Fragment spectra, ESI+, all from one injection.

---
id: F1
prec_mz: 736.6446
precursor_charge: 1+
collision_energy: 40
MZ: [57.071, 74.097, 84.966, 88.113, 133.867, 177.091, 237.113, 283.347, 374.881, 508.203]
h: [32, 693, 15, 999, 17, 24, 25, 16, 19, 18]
Tentative composition C45H86NO6+. (p = 0.71). Observed at 6.9 min.

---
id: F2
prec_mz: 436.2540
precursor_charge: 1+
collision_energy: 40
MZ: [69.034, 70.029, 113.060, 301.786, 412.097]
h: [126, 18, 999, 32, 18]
C20H38NO9+; most likely C20H34O9 as [M+NH4]+. No structure assigned. Class: Carboxylic acids and derivatives. (p = 0.87). Observed at 6.9 min.
Annotated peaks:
- 69.034 = C4H5O+
- 113.060 = C6H9O2+
Possible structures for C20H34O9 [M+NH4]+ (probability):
- C=C(C)C(=O)OCCOCCOCCOCCOCCOCCOC(=O)C(=C)C 0.57
- none of these 0.43

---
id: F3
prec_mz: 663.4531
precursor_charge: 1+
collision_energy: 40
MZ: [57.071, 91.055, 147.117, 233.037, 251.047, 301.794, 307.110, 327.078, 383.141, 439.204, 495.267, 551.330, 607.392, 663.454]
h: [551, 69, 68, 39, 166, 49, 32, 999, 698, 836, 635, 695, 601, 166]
Small ions: 91.055 C7H7+, 57.071 C4H9+. Candidate ion formulas, none certain: C44H59N2O3+ (89% of fragment height). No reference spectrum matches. Observed at 6.9 min.

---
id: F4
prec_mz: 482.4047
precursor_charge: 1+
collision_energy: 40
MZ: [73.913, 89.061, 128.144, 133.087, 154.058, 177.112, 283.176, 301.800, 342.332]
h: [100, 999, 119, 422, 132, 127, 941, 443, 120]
C25H56NO7+; most likely C25H52O7 as [M+NH4]+. No structure assigned. Observed at 6.9 min.

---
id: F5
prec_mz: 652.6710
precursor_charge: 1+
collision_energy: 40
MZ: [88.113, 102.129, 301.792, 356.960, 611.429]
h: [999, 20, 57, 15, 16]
Small ions: 88.113 C5H14N+. Candidate ion formulas, none certain: C41H86N3O2+ (70% of fragment height). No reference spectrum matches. Observed at 6.9 min.

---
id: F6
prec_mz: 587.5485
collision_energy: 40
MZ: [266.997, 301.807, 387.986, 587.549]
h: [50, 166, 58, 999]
Ion formula C36H72N2NaO2+; adduct and structure open. Another ion of the same compound would help confirm this. Observed at 6.9 min.

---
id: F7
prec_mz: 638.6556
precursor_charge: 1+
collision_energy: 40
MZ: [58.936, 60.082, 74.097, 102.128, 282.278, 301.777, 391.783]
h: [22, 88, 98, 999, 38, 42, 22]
Small ions: 102.128 C6H16N+, 74.097 C4H12N+. Candidate ion formulas, none certain: C40H84N3O2+ (57% of fragment height). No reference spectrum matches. Observed at 6.9 min.

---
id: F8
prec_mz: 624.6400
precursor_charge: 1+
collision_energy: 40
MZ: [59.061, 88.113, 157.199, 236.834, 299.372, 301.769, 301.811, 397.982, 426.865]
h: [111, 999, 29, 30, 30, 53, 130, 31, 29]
Small ions: 88.113 C5H14N+. Candidate ion formulas, none certain: C39H82N3O2+ (36% of fragment height). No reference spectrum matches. Observed at 6.9 min.

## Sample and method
Mass spectrometer: Thermo Q Exactive HF hybrid Orbitrap
Run type: blank
Data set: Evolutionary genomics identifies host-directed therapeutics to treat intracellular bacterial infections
